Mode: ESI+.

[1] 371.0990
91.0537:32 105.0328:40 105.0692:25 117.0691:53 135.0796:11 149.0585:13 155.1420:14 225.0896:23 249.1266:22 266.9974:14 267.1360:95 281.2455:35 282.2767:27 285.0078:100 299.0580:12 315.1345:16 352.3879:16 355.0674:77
By mass alone: 117.0691 C9H9+, 105.0692 C8H9+, 91.0537 C7H7+. Possible markers: 91.0537 (benzyl or tropylium). Retention time: 1432 s.

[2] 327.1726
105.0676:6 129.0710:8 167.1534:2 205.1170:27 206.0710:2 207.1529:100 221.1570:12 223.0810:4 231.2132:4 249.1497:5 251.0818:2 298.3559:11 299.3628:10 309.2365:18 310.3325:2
Composition C24H23O+; not identified further. This scan alone may not settle the call. Some main peaks are unassigned, so the spectrum may be mixed. Retention time: 1390 s.

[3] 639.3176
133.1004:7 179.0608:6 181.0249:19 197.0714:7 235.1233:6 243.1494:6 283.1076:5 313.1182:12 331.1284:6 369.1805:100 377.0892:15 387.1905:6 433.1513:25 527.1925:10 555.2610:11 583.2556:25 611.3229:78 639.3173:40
Ranked ion formulas (unconfirmed): C33H53O8P2+ (score 0.47, explains 100%). Neutral losses: CO to 611.3229, C4H8 to 583.2556. By mass alone: 133.1004 C10H13+. Retention time: 1437 s.

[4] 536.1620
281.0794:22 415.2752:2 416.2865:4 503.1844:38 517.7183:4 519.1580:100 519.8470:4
Likely siloxane background ion. This scan alone may not settle the call. (p = 0.93). Retention time: 1374 s.

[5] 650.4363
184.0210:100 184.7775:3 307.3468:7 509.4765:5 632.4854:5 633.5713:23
Ranked ion formulas (unconfirmed): C33H65NO9P+ (score 0.19, explains 45%). Retention time: 1426 s.

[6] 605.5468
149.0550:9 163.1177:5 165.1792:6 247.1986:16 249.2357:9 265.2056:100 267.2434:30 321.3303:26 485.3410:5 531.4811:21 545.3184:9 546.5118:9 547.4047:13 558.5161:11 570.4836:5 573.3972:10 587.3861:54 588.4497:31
Composition C39H73O4+; not identified further. This scan alone may not settle the call. Retention time: 1451 s.

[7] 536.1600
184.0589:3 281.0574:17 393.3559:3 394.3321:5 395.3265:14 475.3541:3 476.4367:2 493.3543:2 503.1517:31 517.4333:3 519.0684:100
Likely siloxane background ion. This scan alone may not settle the call. (p = 0.93). Retention time: 1435 s.

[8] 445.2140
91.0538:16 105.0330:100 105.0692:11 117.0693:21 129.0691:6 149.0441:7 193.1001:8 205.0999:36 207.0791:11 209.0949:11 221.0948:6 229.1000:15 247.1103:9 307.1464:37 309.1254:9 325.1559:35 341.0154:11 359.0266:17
Ranked ion formulas (unconfirmed): C32H29O2+ (score 0.79, explains 87%). Assuming C32H29O2+: main product ions: 325.1559 C24H21O+, 309.1254 C23H17O+, 307.1464 C24H19+, 247.1103 C18H15O+, 229.1000 C18H13+, 221.0948 C16H13O+, 209.0949 C15H13O+, 207.0791 C15H11O+, 205.0999 C16H13+, 193.1001 C15H13+, 129.0691 C10H9+, 117.0693 C9H9+, 105.0692 C8H9+, 105.0330 C7H5O+, 91.0538 C7H7+. Retention time: 1382 s.

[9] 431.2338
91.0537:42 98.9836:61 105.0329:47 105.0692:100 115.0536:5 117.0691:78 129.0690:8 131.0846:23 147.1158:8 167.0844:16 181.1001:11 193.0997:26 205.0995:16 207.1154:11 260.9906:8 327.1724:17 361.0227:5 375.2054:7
By mass alone: 147.1158 C11H15+, 131.0846 C10H11+, 129.0690 C10H9+, 117.0691 C9H9+, 115.0536 C9H7+, 105.0692 C8H9+, 91.0537 C7H7+. Possible markers: 91.0537 (benzyl or tropylium). Retention time: 1521 s.

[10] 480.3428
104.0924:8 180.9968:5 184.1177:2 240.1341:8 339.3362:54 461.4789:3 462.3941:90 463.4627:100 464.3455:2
Composition C24H51NO6P+; not identified further. This scan alone may not settle the call. Some main peaks are unassigned, so the spectrum may be mixed. Retention time: 1385 s.

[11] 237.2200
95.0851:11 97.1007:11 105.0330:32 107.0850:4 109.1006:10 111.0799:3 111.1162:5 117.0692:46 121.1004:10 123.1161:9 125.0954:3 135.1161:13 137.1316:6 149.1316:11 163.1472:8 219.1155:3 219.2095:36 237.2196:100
Composition C16H29O+; not identified further. (p = 1.00). Retention time: 1374 s.
Fragment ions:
  237.2196 = precursor
  219.2095 = C16H27+ (H2O lost)
  163.1472 = C12H19+ (C4H10O lost)
  149.1316 = C11H17+ (C5H12O lost)
  137.1316 = C10H17+ (C6H12O lost)
  135.1161 = C10H15+ (C6H14O lost)
  125.0954 = C8H13O+ (C8H16 lost)
  123.1161 = C9H15+ (C7H14O lost)
  121.1004 = C9H13+ (C7H16O lost)
  111.1162 = C8H15+ (C8H14O lost)
  111.0799 = C7H11O+ (C9H18 lost)
  109.1006 = C8H13+ (C8H16O lost)
  107.0850 = C8H11+ (C8H18O lost)
  97.1007 = C7H13+ (C9H16O lost)
  95.0851 = C7H11+ (C9H18O lost)

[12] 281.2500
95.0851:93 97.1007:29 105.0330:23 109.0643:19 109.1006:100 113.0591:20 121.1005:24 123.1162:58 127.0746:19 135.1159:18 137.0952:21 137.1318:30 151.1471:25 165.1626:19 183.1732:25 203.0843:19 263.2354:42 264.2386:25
Not annotated. Retention time: 1474 s.

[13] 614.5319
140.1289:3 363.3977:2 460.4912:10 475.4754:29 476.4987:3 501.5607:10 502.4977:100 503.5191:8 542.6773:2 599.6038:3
Ranked ion formulas (unconfirmed): C36H72NO6+ (score 0.28, explains 33%). Retention time: 1422 s.

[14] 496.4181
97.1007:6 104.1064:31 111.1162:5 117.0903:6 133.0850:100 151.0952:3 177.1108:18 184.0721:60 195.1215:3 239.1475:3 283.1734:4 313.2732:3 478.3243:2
By mass alone: 111.1162 C8H15+, 104.1064 C5H14NO+, 97.1007 C7H13+. Possible markers: 104.1064 (choline). Retention time: 1493 s.

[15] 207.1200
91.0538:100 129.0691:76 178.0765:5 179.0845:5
Ranked ion formulas (unconfirmed): C13H19S+ (score 0.22, explains 71%). By mass alone: 91.0538 C7H7+. Possible markers: 91.0538 (benzyl or tropylium). Retention time: 1381 s.

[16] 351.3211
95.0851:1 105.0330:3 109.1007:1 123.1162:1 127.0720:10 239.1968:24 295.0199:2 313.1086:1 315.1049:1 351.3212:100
Ion C19H39N6+, likely [M+H]+ of C19H38N6; structure open. (p = 0.79). Retention time: 1436 s.
Fragment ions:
  351.3212 = precursor
  239.1968 = C11H23N6+ (C8H16 lost)
  109.1007 = C8H13+
Possible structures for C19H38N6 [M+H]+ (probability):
  CC(C)(C)CC(C)(C)Nc1nc(N)nc(NC(C)(C)CC(C)(C)C)n1 (in silico) 0.18
  other 0.82

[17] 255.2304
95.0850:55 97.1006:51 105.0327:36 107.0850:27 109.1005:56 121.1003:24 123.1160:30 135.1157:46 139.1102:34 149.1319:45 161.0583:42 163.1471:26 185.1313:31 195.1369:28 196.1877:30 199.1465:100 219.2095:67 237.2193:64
Ion formula probably C16H31O2+. (p = 0.63). Retention time: 1364 s.
Fragment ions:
  237.2193 = C16H29O+ (H2O lost)
  219.2095 = C16H27+ (2 H2O lost)
  139.1102 = C9H15O+ (C7H16O lost)
  135.1157 = C10H15+ (C6H16O2 lost)
  123.1160 = C9H15+ (C7H16O2 lost)
  121.1003 = C9H13+ (C7H18O2 lost)
  109.1005 = C8H13+ (C8H18O2 lost)
  107.0850 = C8H11+ (C8H20O2 lost)
  97.1006 = C7H13+ (C9H18O2 lost)
  95.0850 = C7H11+ (C9H20O2 lost)

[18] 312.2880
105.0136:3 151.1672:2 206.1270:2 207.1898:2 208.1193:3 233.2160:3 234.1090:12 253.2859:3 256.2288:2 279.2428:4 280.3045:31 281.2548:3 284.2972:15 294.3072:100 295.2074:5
Ion formula probably C19H38NO2+. Some main peaks are unassigned, so the spectrum may be mixed. Retention time: 1410 s.

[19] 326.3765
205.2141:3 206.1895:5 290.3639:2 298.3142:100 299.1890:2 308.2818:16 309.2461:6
Ion formula probably C22H48N+. Some main peaks are unassigned, so the spectrum may be mixed. Retention time: 1405 s.

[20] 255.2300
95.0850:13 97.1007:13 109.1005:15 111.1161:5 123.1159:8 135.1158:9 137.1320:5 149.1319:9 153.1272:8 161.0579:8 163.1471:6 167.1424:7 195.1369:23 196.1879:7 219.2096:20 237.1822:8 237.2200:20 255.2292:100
Ion formula probably C16H31O2+. (p = 0.73). Retention time: 1467 s.
Fragment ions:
  255.2292 = precursor
  237.2200 = C16H29O+ (H2O lost)
  219.2096 = C16H27+ (2 H2O lost)
  167.1424 = C11H19O+ (C5H12O lost)
  153.1272 = C10H17O+ (C6H14O lost)
  137.1320 = C10H17+ (C6H14O2 lost)
  135.1158 = C10H15+ (C6H16O2 lost)
  123.1159 = C9H15+ (C7H16O2 lost)
  111.1161 = C8H15+ (C8H16O2 lost)
  109.1005 = C8H13+ (C8H18O2 lost)
  97.1007 = C7H13+ (C9H18O2 lost)
  95.0850 = C7H11+ (C9H20O2 lost)

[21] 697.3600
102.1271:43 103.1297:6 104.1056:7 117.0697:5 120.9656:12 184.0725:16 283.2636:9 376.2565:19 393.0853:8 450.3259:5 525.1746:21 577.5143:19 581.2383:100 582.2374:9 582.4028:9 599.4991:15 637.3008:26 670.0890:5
By mass alone: 117.0697 C9H9+, 104.1056 C5H14NO+, 102.1271 C6H16N+. Retention time: 1498 s.

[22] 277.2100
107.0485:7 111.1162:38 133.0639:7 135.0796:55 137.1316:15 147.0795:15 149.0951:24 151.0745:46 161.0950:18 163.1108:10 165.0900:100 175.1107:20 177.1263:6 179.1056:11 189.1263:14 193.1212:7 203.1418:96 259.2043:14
By mass alone: 111.1162 C8H15+. Retention time: 1392 s.

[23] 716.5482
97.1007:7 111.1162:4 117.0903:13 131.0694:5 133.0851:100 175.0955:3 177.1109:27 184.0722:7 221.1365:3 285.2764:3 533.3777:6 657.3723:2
[M+NH4]+ of C36H74O12; a weak lead is CCCCCCCCCCCCCCOCCOCCOCCOCCOCCOCCOCCOCCOCCOCCOCCO or something close to it. Class: Organooxygen compounds. (p = 0.52). Retention time: 1391 s.
Fragment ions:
  177.1109 = C8H17O4+
  133.0851 = C6H13O3+
  131.0694 = C6H11O3+
  117.0903 = C6H13O2+
  111.1162 = C8H15+
  97.1007 = C7H13+
Possible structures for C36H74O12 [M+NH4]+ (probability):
  CCCCCCCCCCCCCCOCCOCCOCCOCCOCCOCCOCCOCCOCCOCCOCCO 0.52
  other 0.48

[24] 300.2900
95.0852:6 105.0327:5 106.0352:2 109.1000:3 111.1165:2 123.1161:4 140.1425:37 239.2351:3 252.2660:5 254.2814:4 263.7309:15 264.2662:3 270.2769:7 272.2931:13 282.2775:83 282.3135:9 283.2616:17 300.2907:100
By mass alone: 140.1425 C9H18N+, 95.0852 C7H11+. Retention time: 1464 s.

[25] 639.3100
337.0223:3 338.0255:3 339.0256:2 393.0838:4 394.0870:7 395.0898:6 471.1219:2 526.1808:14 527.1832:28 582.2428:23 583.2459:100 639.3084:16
Ranked ion formulas (unconfirmed): C34H48NaO10+ (score 0.23, explains 85%). Neutral losses: C4H8 to 583.2459. Retention time: 1495 s.

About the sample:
Source: Homo sapiens
MS platform: LTQ Orbitrap Velos
Study design: Lipidomics of primary human airway epithelial cells infected with recombinant icMERS-CoV or mock-treated, sampled over a 0 to 48 h time course. The design compares infected with time-matched mock cells to define the host lipid response.
Time: 48 h
Material: primary human airway epithelial cells
Extract: MPLEx chloroform/methanol, lipid phase
Method: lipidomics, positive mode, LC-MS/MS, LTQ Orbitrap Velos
Treatment: icMERS-CoV infection
Title: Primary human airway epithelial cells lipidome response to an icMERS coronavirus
